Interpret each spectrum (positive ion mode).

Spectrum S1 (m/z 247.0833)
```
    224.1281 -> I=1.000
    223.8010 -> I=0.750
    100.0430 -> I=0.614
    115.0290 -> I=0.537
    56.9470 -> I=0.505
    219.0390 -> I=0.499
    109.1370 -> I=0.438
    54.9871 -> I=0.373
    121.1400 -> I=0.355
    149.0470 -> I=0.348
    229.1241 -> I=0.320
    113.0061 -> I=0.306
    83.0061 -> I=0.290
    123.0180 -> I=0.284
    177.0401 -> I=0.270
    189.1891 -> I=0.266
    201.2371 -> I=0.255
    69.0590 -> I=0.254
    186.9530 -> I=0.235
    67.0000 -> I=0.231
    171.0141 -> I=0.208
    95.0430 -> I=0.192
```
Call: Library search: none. No confident formula. Retention time: 1.1 min.

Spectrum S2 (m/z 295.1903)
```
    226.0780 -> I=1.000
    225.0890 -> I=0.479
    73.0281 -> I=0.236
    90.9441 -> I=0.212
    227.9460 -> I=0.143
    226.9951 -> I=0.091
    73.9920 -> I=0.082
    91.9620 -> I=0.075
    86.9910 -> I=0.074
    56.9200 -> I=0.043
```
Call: Best ion formula, uncertain: C17H27O4+. Much of the strong signal is not assigned to this ion. Retention time: 1.1 min.

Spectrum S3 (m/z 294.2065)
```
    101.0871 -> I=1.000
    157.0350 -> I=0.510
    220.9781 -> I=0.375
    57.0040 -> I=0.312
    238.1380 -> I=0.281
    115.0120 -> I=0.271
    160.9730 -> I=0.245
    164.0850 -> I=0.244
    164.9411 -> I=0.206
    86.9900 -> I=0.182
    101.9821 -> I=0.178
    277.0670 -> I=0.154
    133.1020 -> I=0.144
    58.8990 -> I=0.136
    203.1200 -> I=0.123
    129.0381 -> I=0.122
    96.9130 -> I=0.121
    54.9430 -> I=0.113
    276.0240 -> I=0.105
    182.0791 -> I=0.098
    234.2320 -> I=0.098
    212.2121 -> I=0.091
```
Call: Best ion formula, uncertain: C17H28NO3+. Much of the strong signal is not assigned to this ion. Retention time: 1.1 min.

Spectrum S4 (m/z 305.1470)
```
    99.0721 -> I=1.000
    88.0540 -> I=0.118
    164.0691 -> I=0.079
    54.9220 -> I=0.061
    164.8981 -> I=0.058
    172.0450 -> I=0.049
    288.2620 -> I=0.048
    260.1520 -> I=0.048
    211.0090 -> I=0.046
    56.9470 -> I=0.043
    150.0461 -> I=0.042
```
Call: Best ion formula, uncertain: C14H22N2NaO4+. This ion alone may not settle the call. Much of the strong signal is not assigned to this ion. Retention time: 1.1 min.

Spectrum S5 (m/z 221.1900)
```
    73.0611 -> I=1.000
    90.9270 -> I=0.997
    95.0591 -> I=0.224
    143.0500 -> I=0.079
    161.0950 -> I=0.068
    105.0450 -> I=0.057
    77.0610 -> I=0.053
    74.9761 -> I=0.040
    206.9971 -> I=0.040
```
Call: Reads as siloxane background ion. This scan alone may not settle the call. Retention time: 1.1 min.

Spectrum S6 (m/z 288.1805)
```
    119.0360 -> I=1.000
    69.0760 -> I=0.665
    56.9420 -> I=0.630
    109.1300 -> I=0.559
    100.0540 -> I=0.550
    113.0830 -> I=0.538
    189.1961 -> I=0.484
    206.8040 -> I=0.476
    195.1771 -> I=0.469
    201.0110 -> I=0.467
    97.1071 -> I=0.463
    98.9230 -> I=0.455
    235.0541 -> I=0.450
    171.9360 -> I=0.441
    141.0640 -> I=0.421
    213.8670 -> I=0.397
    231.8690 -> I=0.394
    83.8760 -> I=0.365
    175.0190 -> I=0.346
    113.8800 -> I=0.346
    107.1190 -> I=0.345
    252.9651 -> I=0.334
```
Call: Best ion formula, uncertain: C14H26NO5+. Much of the strong signal is not assigned to this ion. Retention time: 1.1 min.

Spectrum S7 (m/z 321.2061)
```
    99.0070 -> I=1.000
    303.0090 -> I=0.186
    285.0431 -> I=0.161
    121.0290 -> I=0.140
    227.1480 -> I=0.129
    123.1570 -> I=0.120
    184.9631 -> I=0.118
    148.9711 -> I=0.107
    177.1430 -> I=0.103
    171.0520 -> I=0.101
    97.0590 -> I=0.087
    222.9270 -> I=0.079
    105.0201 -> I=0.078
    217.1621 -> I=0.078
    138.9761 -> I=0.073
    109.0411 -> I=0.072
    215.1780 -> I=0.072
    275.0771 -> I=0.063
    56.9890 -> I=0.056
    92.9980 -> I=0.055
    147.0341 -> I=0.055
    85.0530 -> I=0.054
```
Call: Best ion formula, uncertain: C19H29O4+. Retention time: 1.1 min.

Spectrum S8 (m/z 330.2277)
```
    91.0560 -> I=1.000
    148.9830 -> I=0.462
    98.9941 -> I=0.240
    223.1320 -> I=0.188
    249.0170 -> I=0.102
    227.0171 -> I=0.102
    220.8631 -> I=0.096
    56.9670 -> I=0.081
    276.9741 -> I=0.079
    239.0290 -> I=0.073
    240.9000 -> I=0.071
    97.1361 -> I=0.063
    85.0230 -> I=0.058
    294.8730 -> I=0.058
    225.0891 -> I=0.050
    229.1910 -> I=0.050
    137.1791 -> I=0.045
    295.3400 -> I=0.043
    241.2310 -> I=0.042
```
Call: Best ion formula, uncertain: C17H32NO5+. Much of the strong signal is not assigned to this ion. Retention time: 1.1 min.

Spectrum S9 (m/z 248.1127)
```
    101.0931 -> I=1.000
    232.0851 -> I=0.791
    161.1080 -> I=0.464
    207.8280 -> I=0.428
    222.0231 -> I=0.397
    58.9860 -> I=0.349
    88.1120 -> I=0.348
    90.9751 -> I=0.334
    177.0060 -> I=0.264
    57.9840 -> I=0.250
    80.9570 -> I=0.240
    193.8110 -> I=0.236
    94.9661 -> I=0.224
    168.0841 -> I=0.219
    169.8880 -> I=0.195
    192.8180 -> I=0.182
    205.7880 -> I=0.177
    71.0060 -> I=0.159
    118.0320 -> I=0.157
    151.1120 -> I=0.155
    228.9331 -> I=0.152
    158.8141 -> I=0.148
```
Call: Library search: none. No confident formula. Retention time: 1.1 min.

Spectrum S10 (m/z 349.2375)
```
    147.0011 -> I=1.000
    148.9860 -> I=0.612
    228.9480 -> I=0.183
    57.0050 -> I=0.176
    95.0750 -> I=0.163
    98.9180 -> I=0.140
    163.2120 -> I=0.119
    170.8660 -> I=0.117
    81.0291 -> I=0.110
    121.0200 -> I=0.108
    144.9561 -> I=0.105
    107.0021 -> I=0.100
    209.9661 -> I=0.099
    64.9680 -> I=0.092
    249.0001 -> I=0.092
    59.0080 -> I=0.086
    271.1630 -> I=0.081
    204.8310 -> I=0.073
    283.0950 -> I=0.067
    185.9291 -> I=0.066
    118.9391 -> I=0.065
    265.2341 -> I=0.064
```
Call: The ion is C21H33O4+. This scan alone may not settle the call. Much of the strong signal is not assigned to this ion. Retention time: 1.1 min.

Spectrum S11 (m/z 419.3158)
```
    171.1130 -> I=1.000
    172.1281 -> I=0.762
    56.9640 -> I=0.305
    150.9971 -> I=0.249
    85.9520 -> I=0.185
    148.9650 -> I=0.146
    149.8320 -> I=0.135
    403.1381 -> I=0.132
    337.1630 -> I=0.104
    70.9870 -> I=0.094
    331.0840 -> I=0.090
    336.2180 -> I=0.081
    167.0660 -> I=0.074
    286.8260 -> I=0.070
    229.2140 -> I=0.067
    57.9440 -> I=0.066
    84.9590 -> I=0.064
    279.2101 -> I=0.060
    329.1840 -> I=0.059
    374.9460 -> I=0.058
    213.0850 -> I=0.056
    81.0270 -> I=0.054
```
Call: Best ion formula, uncertain: C26H43O4+. This ion alone may not settle the call. Much of the strong signal is not assigned to this ion. Retention time: 1.1 min.

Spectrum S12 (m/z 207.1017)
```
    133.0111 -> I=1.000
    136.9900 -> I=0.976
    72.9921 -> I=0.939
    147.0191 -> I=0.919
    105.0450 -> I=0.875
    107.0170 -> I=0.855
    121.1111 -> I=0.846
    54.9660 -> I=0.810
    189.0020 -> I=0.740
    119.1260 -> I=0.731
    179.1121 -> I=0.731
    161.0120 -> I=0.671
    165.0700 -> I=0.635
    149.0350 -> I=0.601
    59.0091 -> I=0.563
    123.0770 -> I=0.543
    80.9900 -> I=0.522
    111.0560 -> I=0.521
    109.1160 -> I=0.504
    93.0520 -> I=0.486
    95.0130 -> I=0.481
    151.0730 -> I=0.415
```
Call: Best ion formula, uncertain: C12H15O3+. This ion alone may not settle the call. Much of the strong signal is not assigned to this ion. Retention time: 1.1 min.

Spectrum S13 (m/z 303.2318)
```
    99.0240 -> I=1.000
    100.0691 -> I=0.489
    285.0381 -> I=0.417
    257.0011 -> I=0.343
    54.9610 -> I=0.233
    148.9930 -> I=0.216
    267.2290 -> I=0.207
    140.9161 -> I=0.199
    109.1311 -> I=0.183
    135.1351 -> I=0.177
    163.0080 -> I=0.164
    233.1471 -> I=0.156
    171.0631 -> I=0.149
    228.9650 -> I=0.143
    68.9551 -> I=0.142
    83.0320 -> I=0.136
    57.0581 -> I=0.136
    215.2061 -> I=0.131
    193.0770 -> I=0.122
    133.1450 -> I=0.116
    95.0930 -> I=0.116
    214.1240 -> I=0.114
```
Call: Best ion formula, uncertain: C20H31O2+. Much of the strong signal is not assigned to this ion. Retention time: 1.1 min.

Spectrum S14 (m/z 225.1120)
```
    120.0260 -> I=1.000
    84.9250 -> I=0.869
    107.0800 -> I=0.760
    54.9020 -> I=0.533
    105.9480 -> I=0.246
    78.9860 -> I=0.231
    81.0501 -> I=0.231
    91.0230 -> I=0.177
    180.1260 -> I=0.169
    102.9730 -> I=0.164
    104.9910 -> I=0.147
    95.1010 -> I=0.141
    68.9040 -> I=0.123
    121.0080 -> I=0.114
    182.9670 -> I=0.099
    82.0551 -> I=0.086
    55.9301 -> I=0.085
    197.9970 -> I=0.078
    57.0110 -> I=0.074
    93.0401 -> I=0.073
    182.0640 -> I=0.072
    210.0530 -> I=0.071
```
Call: The ion is C12H17O4+. This scan alone may not settle the call. Much of the strong signal is not assigned to this ion. Retention time: 1.1 min.

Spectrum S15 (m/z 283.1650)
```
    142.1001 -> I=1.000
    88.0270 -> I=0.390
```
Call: Best ion formula, uncertain: C14H23N2O4+. This scan alone may not settle the call. Retention time: 1.1 min.

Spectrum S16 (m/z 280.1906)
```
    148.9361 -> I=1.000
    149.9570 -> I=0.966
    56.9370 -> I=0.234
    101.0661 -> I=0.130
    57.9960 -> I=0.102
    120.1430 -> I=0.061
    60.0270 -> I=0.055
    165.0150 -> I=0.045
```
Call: Best ion formula, uncertain: C16H26NO3+. Much of the strong signal is not assigned to this ion. Retention time: 1.1 min.

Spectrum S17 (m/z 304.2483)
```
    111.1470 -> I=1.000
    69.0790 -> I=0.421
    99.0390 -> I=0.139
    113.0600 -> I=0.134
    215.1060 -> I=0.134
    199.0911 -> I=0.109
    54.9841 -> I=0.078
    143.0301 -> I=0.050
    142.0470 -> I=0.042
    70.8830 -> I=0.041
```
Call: Best ion formula, uncertain: C16H34NO4+. This ion alone may not settle the call. Much of the strong signal is not assigned to this ion. Retention time: 1.1 min.

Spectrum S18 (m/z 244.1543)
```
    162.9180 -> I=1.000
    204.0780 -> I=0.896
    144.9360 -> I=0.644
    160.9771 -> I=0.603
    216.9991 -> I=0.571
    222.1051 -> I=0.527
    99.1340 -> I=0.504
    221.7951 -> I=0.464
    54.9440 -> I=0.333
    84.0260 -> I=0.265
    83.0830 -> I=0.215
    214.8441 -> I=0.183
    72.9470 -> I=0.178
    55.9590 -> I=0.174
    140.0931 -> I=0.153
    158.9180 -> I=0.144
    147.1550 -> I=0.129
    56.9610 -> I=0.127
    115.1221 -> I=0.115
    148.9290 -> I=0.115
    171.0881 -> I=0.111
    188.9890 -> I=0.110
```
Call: Best ion formula, uncertain: C12H22NO4+. Much of the strong signal is not assigned to this ion. Retention time: 1.1 min.

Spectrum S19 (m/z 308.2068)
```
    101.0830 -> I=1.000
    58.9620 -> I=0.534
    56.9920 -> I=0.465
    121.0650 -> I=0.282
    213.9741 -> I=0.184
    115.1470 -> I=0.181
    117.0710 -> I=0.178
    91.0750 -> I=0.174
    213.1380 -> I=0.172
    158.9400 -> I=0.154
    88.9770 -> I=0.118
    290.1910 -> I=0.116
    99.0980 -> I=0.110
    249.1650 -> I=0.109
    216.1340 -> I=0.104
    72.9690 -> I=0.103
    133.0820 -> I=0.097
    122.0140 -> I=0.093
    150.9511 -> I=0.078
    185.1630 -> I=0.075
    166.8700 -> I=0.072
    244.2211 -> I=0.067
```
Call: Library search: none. No confident formula. Retention time: 1.1 min.

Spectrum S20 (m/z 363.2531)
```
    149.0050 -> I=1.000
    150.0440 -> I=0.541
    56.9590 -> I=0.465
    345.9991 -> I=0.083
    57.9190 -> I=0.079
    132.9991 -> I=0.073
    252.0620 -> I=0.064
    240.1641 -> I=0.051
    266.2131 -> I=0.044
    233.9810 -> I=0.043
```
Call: Best ion formula, uncertain: C22H35O4+. This scan alone may not settle the call. Much of the strong signal is not assigned to this ion. Retention time: 1.1 min.

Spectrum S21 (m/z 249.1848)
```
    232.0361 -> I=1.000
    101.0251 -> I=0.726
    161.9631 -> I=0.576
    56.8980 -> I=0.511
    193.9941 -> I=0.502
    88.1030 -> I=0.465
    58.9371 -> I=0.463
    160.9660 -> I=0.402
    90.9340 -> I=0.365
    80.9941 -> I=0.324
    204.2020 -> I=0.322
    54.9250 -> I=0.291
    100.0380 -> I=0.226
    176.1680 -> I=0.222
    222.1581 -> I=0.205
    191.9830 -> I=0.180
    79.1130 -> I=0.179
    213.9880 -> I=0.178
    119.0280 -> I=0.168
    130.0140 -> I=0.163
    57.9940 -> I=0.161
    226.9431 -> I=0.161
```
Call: Best ion formula, uncertain: C16H25O2+. Much of the strong signal is not assigned to this ion. Retention time: 1.1 min.

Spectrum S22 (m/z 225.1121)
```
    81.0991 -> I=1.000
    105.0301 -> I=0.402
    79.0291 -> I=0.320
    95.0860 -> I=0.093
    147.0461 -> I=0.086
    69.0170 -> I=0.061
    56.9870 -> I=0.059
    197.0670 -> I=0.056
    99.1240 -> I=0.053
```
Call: The ion is C12H17O4+. This scan alone may not settle the call. Retention time: 1.1 min.

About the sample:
Source: Homo sapiens
Mass spectrometer: Orbitrap Eclipse
Method: MS/MS in quadrupole linear ion trap
Material: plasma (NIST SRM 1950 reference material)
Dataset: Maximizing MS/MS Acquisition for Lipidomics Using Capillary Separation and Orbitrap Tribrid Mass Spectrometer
